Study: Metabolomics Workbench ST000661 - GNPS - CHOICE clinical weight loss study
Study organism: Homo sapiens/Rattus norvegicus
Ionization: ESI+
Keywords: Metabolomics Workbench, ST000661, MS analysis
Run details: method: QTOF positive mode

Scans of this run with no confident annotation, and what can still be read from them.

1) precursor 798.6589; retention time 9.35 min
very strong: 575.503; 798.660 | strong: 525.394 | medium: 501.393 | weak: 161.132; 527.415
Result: Best ion formula, uncertain: C50H88NO6+.
Fragment ions: 798.660: C50H88NO6+ (precursor); 575.503: C37H67O4+; 525.394: C34H53O4+; 501.393: C32H53O4+; 161.132: C12H17+

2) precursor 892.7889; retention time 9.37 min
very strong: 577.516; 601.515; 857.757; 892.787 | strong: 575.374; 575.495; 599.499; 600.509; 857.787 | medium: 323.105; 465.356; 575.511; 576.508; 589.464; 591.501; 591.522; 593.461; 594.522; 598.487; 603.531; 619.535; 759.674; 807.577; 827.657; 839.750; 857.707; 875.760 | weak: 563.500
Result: Ion formula C55H106NO7+; adduct and structure open. This scan alone may not settle the call.

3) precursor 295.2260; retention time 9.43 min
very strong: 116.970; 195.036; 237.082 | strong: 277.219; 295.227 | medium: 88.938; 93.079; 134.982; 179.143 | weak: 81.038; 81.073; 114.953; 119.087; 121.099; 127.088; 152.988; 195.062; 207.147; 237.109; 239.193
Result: Best ion formula, uncertain: C18H31O3+. The call may need more than this one scan. Some main peaks are unassigned, so the spectrum may be mixed.

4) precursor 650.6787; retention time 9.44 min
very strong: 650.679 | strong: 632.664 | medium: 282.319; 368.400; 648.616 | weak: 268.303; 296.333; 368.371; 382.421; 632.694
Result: Ion formula C43H88NO2+; adduct and structure open. This scan alone may not settle the call.

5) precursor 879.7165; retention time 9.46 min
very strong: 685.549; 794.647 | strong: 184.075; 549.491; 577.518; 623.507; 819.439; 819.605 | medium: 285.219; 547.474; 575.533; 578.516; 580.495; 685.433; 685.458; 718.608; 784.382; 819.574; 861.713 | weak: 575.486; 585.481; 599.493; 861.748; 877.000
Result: Best ion formula, uncertain: C55H95N2O6+. This ion alone may not settle the call.
Fragment ions: 861.713: C55H93N2O5+ (H2O lost); 794.647: C54H84NO3+ (CH11NO3 lost); 685.549: C42H73N2O5+; 623.507: C41H67O4+; 580.495: C35H66NO5+; 578.516: C36H68NO4+; 547.474: C35H63O4+; 285.219: C15H29N2O3+; 184.075: C12H10NO+

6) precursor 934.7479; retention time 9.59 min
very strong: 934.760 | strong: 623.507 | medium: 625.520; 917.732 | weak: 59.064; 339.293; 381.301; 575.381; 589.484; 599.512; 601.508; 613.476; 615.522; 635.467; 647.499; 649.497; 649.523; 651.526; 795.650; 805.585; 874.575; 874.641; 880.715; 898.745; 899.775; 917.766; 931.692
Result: Likely formula C59H96O7 ([M+NH4]+, ion C59H100NO7+). Likely class: Glycerolipids.
Fragment ions: 934.760: C59H100NO7+ (precursor); 795.650: C51H87O6+; 649.523: C43H69O4+; 635.467: C41H63O5+; 625.520: C41H69O4+; 623.507: C41H67O4+; 615.522: C36H71O7+; 589.484: C37H65O5+

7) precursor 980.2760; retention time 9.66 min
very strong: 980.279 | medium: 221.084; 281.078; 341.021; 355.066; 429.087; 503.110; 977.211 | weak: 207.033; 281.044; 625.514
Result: Likely siloxane background ion. This scan alone may not settle the call.

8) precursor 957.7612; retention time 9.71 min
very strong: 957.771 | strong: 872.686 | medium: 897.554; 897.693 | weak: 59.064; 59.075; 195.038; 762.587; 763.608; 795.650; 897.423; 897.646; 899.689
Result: Best ion formula, uncertain: C61H101N2O6+. This ion alone may not settle the call.
Fragment ions: 957.771: C61H101N2O6+ (precursor); 899.689: C57H91N2O6+ (C4H10 lost); 897.693: C59H93O6+ (C2H8N2 lost)

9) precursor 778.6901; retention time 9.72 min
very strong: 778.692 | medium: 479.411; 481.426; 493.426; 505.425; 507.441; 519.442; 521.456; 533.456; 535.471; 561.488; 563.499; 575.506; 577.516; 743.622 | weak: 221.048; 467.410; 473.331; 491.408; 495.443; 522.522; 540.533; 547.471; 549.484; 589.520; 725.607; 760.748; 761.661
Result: Ion formula C48H92NO6+; adduct and structure open.
Fragment ions: 778.692: C48H92NO6+ (precursor); 589.520: C38H69O4+; 577.516: C37H69O4+; 575.506: C37H67O4+; 561.488: C36H65O4+; 547.471: C35H63O4+; 540.533: C34H70NO3+; 535.471: C34H63O4+; 533.456: C34H61O4+; 522.522: C34H68NO2+; 521.456: C33H61O4+; 519.442: C33H59O4+; 507.441: C32H59O4+; 505.425: C32H57O4+; 495.443: C31H59O4+; 493.426: C31H57O4+; 491.408: C31H55O4+; 481.426: C30H57O4+; 479.411: C30H55O4+; 467.410: C29H55O4+

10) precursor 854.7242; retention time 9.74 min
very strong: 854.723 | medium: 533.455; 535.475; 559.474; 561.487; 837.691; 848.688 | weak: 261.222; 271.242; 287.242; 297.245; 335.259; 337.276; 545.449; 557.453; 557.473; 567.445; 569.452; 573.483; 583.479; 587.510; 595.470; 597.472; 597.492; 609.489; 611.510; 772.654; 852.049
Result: Ion formula C54H96NO6+; adduct and structure open. Likely class: Glycerolipids.
Fragment ions: 854.723: C54H96NO6+ (precursor); 772.654: C49H88O6+•; 609.489: C40H65O4+; 597.492: C39H65O4+; 595.470: C39H63O4+; 567.445: C37H59O4+; 561.487: C36H65O4+; 559.474: C36H63O4+; 535.475: C34H63O4+; 533.455: C34H61O4+; 337.276: C21H37O3+; 335.259: C21H35O3+; 271.242: C20H31+; 261.222: C18H29O+

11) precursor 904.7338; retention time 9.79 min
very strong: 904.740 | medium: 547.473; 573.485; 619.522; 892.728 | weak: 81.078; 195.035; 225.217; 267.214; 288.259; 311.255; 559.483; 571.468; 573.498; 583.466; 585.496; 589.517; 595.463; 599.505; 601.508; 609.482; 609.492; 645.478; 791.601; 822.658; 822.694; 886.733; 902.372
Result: Best ion formula, uncertain: C58H98NO6+.
Fragment ions: 904.740: C58H98NO6+ (precursor); 886.733: C58H96NO5+ (H2O lost); 822.694: C53H92NO5+ (C5H6O lost); 822.658: C52H88NO6+ (C6H10 lost); 645.478: C42H63NO4+•; 619.522: C38H69NO5+•; 609.492: C40H65O4+; 601.508: C38H67NO4+•; 599.505: C39H67O4+; 595.463: C38H61NO4+•; 589.517: C38H69O4+; 573.485: C37H65O4+; 547.473: C35H63O4+

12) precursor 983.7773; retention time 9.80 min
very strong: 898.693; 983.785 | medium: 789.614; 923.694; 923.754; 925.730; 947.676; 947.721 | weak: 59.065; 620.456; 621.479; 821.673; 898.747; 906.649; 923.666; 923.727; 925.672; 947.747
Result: Best ion formula, uncertain: C63H103N2O6+. This ion alone may not settle the call.
Fragment ions: 983.785: C63H103N2O6+ (precursor); 925.730: C61H97O6+ (C2H6N2 lost); 923.754: C62H99O5+ (CH4N2O lost); 923.727: C60H95N2O5+ (C3H8O lost); 898.693: C58H92NO6+ (C5H11N lost); 789.614: C50H81N2O5+

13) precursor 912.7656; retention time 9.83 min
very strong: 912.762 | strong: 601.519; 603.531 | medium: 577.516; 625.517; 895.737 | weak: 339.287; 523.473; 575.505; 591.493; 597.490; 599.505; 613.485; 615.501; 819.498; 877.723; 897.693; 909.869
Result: Ion formula C57H102NO7+; adduct and structure open. Likely class: Glycerolipids.
Fragment ions: 912.762: C57H102NO7+ (precursor); 895.737: C57H99O7+ (NH3 lost); 625.517: C41H69O4+; 615.501: C39H67O5+; 613.485: C39H65O5+; 601.519: C39H69O4+; 599.505: C39H67O4+; 575.505: C37H67O4+

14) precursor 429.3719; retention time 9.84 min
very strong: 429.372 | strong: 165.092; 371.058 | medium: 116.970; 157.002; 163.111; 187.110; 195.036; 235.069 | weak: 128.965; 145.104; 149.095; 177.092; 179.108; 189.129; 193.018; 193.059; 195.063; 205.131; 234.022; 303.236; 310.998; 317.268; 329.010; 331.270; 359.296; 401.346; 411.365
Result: Ion formula C29H49O2+; adduct and structure open. This scan alone may not settle the call.

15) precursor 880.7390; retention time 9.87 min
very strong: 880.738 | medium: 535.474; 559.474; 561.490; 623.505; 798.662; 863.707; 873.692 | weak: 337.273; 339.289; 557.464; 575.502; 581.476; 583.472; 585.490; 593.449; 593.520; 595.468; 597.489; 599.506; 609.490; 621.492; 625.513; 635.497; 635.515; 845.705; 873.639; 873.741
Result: Ion formula C56H98NO6+; adduct and structure open. Likely class: Glycerolipids.
Fragment ions: 880.738: C56H98NO6+ (precursor); 845.705: C56H93O5+ (H2O + NH3 lost); 798.662: C50H88NO6+ (C6H10 lost); 623.505: C41H67O4+; 621.492: C41H65O4+; 609.490: C40H65O4+; 599.506: C39H67O4+; 597.489: C39H65O4+; 585.490: C38H65O4+; 583.472: C38H63O4+; 581.476: C35H65O6+; 575.502: C37H67O4+; 561.490: C36H65O4+; 559.474: C36H63O4+; 535.474: C34H63O4+; 339.289: C21H39O3+; 337.273: C21H37O3+

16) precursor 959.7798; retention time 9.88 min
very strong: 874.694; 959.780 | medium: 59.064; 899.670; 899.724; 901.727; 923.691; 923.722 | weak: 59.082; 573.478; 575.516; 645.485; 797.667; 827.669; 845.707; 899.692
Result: Best ion formula, uncertain: C61H103N2O6+. This ion alone may not settle the call.
Fragment ions: 959.780: C61H103N2O6+ (precursor); 901.727: C59H97O6+ (C2H6N2 lost); 899.724: C58H95N2O5+ (C3H8O lost); 874.694: C56H92NO6+ (C5H11N lost); 797.667: C51H89O6+

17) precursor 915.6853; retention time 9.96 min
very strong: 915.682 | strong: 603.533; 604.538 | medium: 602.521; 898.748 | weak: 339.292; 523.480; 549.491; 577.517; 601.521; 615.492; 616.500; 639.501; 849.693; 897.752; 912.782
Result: Likely siloxane background ion. This scan alone may not settle the call.

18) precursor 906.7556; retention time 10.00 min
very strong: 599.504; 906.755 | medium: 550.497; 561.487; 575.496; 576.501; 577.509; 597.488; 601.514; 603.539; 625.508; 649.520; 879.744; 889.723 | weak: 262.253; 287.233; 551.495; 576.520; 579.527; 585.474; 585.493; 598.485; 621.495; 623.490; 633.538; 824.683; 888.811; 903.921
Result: Best ion formula, uncertain: C58H100NO6+.
Fragment ions: 906.755: C58H100NO6+ (precursor); 879.744: C57H99O6+ (HCN lost); 824.683: C52H90NO6+ (C6H10 lost); 649.520: C43H69O4+; 625.508: C40H67NO4+•; 599.504: C39H67O4+; 597.488: C39H65O4+; 577.509: C36H67NO4+•; 576.501: C36H66NO4+; 561.487: C36H65O4+; 550.497: C38H64NO+

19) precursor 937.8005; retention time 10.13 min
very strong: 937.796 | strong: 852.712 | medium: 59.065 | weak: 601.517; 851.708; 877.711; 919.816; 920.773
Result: Best ion formula, uncertain: C59H110KO5+. This ion alone may not settle the call.
